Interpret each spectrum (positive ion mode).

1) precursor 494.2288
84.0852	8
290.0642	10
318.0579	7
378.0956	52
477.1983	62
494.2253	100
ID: Ranked ion formulas (unconfirmed): C25H31F3N3O4+, score 0.24; C28H33FN3O2S+, score 0.14. Retention time: 12.1 min.

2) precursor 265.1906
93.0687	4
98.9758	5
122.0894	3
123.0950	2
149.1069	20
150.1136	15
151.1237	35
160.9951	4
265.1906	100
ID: Small ions: 151.1237 C9H15N2+. Retention time: 11.7 min.

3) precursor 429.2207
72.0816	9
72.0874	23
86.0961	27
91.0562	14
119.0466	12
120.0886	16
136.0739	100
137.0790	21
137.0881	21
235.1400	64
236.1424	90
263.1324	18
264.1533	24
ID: Best ion formula, uncertain: C23H30N3O5+. What was isolated is the M+1 isotope of that ion. Retention time: 11.8 min.

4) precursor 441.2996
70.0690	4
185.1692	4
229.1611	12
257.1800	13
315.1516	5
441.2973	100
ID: Best ion formula, uncertain: C26H42NaO4+. This ion alone may not settle the call. Retention time: 11.7 min.

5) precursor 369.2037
113.0745	5
127.0525	5
128.0668	7
129.0697	5	C10H9+
141.0701	4	C11H9+
144.0792	4
147.1210	3
152.0839	3
155.0805	26	C5H9N5O+•
156.0817	34	C11H10N+
158.0926	13	C6H12N3O2+
167.0743	6
168.0843	16
170.0591	4
170.0964	4	C12H12N+
196.0756	22	C13H10NO+
212.1122	3
309.1676	8
310.1554	67	C18H20N3O2+ (loss of CH5N3)
352.1806	14
369.2021	100	C19H25N6O2+ precursor
ID: Best ion formula, uncertain: C19H25N6O2+. Retention time: 11.8 min.

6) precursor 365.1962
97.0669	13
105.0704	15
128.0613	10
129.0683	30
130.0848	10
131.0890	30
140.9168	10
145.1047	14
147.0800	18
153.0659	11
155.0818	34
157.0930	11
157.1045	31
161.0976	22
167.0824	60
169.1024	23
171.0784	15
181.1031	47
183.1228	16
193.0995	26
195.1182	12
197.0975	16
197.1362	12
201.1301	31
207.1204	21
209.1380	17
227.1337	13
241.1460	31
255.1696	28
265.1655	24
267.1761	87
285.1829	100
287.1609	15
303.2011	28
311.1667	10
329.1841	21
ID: C20H29O6+; most likely C20H28O6 as [M+H]+. No structure assigned. Much of the strong signal is not assigned to this ion. Retention time: 11.8 min.

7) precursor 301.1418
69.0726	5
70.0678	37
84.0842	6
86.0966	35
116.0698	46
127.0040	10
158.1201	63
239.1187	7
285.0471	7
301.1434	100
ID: Small ions: 127.0040 C5H3O4+, 116.0698 C5H10NO2+, 86.0966 C5H12N+. Retention time: 11.9 min.

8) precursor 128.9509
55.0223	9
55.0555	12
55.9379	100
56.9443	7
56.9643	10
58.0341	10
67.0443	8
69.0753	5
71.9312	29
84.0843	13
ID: Likely inorganic or metal-containing ion. Retention time: 11.9 min.

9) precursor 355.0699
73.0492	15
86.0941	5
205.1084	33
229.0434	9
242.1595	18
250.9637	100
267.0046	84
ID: Likely siloxane background ion. Retention time: 11.8 min.

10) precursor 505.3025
70.0663	31	C4H8N+
86.0978	15	C5H12N+
182.0833	4
183.1499	59	C10H19N2O+
211.1430	37	C11H19N2O2+
263.1424	13
279.1245	4	C15H19O5+
279.1386	4
295.1603	8	C10H23N4O6+
324.2197	9
392.2043	69	C19H28N4O5+•
459.1902	14
487.1762	7
505.3068	100	C26H41N4O6+ precursor
ID: Best ion formula, uncertain: C26H41N4O6+. Retention time: 12.0 min.

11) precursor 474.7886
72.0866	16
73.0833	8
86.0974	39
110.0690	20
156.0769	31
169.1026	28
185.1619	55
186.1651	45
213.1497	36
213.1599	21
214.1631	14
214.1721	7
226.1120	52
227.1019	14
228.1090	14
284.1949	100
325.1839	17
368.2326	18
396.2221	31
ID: Small ions: 169.1026 C13H13+, 86.0974 C5H12N+. Retention time: 11.9 min.

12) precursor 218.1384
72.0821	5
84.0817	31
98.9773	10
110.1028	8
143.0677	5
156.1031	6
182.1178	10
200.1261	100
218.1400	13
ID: Best ion formula, uncertain: C10H20NO4+. This spectrum alone may not be enough to confirm it. Retention time: 11.8 min.

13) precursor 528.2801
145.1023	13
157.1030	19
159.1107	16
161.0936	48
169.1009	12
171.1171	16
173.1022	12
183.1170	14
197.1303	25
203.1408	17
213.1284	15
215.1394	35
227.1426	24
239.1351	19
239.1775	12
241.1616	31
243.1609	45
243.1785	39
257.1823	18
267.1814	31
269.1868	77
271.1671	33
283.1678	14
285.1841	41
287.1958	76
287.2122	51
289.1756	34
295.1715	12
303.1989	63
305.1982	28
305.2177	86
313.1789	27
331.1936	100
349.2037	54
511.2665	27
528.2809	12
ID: Small ions: 171.1171 C13H15+, 145.1023 C11H13+. Retention time: 12.0 min.

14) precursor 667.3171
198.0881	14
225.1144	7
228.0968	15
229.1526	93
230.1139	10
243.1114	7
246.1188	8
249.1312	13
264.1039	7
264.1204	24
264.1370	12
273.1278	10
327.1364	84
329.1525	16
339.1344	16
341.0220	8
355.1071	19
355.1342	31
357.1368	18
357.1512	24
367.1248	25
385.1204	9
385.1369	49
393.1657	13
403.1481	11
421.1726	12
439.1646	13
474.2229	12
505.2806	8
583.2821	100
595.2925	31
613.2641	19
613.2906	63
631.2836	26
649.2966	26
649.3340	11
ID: Precursor loses 3 H2O to 613.2906. Ranked ion formulas (unconfirmed): C41H44N2NaO5+, score 0.13. Retention time: 11.9 min.

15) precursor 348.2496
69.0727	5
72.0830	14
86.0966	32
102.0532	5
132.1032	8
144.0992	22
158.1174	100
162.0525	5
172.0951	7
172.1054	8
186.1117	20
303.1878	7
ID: Small ions: 132.1032 C6H14NO2+, 86.0966 C5H12N+. Retention time: 11.8 min.

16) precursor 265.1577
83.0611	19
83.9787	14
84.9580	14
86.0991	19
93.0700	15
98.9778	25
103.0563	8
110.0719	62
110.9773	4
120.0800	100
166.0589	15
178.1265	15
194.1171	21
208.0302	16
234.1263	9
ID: Small ions: 93.0700 C7H9+. Retention time: 12.0 min.

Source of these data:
Source given for the study: vinegar
Instrument: Agilent 5977B,  TripleTOF5600
Sample metadata: material: commercial vinegar
Data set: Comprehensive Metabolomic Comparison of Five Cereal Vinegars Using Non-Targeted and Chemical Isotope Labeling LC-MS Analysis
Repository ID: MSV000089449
